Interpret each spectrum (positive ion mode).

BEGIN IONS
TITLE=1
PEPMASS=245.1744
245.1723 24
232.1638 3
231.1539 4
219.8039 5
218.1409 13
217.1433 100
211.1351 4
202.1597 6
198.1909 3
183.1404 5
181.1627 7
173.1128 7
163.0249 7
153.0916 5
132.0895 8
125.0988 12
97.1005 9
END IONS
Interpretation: C13H25O4+; most likely C13H24O4 as [M+H]+. No structure assigned. Likely class: Fatty Acyls. This scan alone may not settle the call. Estimated probability 0.90. RT 5.7 min.
Structure candidates for C13H24O4 [M+H]+, most likely first: Diethyl azelate, CCOC(=O)CCCCCCCC(=O)OCC 11%; diethyl 2-hexylpropanedioate, CCCCCCC(C(=O)OCC)C(=O)OCC 5%; none of these 84%
Annotated peaks: 97.1005 C7H13+ loss of C6H12O4; 217.1433 C11H21O4+ loss of C2H4; 245.1723 C13H25O4+ precursor

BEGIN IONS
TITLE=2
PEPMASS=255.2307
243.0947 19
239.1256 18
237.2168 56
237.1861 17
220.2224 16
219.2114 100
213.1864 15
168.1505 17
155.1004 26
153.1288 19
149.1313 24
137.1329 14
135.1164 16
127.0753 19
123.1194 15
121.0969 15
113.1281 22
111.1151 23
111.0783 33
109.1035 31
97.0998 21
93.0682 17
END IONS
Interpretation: Precursor loses 2 H2O to 219.2114. By mass alone: 137.1329 C10H17+. RT 5.7 min.

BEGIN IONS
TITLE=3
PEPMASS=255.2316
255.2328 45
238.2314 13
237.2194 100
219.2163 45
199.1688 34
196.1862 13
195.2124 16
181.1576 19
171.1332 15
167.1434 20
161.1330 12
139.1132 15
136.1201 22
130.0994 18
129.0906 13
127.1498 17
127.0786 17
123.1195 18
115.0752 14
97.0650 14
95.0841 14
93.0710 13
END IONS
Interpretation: C16H31O2+; most likely C16H30O2 as [M+H]+. No structure assigned. RT 5.7 min.

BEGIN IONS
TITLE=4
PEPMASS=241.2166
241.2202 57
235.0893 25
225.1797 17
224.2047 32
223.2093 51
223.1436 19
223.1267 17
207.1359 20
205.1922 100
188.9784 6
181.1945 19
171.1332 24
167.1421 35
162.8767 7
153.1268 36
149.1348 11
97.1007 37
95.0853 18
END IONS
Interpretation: By mass alone: 97.1007 C7H13+, 95.0853 C7H11+. RT 5.7 min.

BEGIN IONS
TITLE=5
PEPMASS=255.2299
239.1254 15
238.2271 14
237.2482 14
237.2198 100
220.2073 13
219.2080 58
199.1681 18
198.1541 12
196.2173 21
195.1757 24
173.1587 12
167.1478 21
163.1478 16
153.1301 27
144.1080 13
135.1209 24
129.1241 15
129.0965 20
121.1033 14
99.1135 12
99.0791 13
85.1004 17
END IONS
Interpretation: Precursor loses H2O to 237.2198, 2 H2O to 219.2080, C4H8 to 199.1681. By mass alone: 85.1004 C6H13+. RT 5.8 min.

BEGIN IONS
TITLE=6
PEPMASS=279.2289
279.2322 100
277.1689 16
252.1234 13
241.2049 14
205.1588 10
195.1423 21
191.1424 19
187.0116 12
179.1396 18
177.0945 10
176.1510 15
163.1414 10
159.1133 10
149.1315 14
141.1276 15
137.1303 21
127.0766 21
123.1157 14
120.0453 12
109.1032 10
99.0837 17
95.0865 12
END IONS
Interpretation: Best ion formula, uncertain: C16H32NaO2+. RT 5.8 min.

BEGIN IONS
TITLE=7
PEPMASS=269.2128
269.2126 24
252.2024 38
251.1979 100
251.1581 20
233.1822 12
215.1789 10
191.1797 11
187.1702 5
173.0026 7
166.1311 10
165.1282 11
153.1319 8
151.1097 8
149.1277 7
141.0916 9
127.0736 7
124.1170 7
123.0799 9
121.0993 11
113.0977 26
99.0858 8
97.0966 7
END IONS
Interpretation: Composition C16H29O3+; not identified further. This scan alone may not settle the call. Some main peaks are unassigned, so the spectrum may be mixed. RT 5.8 min.

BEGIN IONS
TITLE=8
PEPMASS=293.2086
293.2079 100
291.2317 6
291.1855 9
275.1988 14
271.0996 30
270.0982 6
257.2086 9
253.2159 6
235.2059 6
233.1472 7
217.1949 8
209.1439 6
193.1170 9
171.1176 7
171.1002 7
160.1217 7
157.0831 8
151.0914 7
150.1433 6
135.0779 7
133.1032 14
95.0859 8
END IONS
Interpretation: Precursor loses H2O to 275.1988. By mass alone: 95.0859 C7H11+. RT 5.8 min.

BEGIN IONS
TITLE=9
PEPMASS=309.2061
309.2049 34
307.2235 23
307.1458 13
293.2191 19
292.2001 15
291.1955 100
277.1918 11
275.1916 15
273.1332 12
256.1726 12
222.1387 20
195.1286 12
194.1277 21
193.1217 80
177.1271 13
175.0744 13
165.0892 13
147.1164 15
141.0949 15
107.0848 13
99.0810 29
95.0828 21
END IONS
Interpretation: A weak lead: FA 18:4;O2, C18H28O4, [M+H]+. Estimated probability 0.58. RT 5.8 min.
Annotated peaks: 99.0810 C6H11O+; 107.0848 C8H11+; 147.1164 C11H15+ loss of C7H14O4; 177.1271 C12H17O+ loss of C6H12O3; 193.1217 C12H17O2+ loss of C6H12O2; 291.1955 C18H27O3+ loss of H2O; 309.2049 C18H29O4+ precursor

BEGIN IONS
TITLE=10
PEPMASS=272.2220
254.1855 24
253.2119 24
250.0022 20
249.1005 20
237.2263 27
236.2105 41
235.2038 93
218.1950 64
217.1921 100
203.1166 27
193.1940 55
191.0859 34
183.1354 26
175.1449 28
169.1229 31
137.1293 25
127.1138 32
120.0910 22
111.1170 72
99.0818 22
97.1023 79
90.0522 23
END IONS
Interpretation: Best ion formula, uncertain: C15H30NO3+. Some main peaks are unassigned, so the spectrum may be mixed. RT 5.8 min.

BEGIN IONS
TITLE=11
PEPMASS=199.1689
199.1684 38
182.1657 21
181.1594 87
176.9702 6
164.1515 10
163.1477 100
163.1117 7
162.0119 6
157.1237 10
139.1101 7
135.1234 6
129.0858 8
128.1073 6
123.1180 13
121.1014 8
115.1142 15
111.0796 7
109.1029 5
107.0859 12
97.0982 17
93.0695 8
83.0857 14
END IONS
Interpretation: [M+H]+ of C12H22O2; probably gamma-Dodecalactone, CCCCCCCCC1CCC(=O)O1 or a near isomer. Likely class: Lactones. Estimated probability 0.71. RT 5.8 min.
Structure candidates for C12H22O2 [M+H]+, most likely first: 5-Dodecanolide, CCCCCCCC1CCCC(=O)O1 30%; gamma-Dodecalactone, CCCCCCCCC1CCC(=O)O1 9%; 7-Hexyloxepan-2-one, CCCCCCC1CCCCC(=O)O1 9%; none of these 52%
Annotated peaks: 83.0857 C6H11+ loss of C6H12O2; 93.0695 C7H9+ loss of C5H14O2; 107.0859 C8H11+ loss of C4H12O2; 111.0796 C7H11O+ loss of C5H12O; 121.1014 C9H13+ loss of C3H10O2; 123.1180 C9H15+ loss of C3H8O2; 157.1237 C9H17O2+ loss of C3H6; 163.1477 C12H19+ loss of 2 H2O; 181.1594 C12H21O+ loss of H2O; 199.1684 C12H23O2+ precursor

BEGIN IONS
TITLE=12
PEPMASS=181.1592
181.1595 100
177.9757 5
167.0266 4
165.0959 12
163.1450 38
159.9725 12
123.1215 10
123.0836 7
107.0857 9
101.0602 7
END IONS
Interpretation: Composition C12H21O+; not identified further. This scan alone may not settle the call. RT 5.8 min.

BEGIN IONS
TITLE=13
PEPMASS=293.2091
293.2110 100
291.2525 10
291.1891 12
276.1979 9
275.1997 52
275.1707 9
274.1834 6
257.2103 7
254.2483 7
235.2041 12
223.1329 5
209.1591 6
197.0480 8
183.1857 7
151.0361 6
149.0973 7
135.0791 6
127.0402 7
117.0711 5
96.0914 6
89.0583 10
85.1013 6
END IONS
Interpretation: Composition C18H29O3+; not identified further. This scan alone may not settle the call. RT 5.8 min.

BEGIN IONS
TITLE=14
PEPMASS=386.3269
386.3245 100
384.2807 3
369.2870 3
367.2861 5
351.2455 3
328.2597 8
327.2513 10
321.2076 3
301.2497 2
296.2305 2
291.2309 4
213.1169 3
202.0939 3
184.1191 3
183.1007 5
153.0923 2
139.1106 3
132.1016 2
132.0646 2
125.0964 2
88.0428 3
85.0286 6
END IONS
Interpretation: Best ion formula, uncertain: C22H44NO4+. This scan alone may not settle the call. RT 5.8 min.

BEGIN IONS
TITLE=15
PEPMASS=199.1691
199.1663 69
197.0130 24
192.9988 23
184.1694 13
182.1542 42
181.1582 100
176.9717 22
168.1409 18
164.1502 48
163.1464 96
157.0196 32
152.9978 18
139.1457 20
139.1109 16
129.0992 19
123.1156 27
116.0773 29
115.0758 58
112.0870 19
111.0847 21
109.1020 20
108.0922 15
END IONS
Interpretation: Precursor loses H2O to 181.1582. By mass alone: 109.1020 C8H13+. RT 5.9 min.

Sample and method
Sample origin: Homo sapiens
Acquired on: maXis
Preparation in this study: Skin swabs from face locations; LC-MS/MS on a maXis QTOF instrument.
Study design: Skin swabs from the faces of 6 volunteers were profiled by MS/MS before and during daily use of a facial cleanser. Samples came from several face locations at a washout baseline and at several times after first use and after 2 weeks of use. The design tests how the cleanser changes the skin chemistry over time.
Treatment: Colgate facial cleanser
Time: day 1, 8 hours after first use
Material: facial skin swab
Data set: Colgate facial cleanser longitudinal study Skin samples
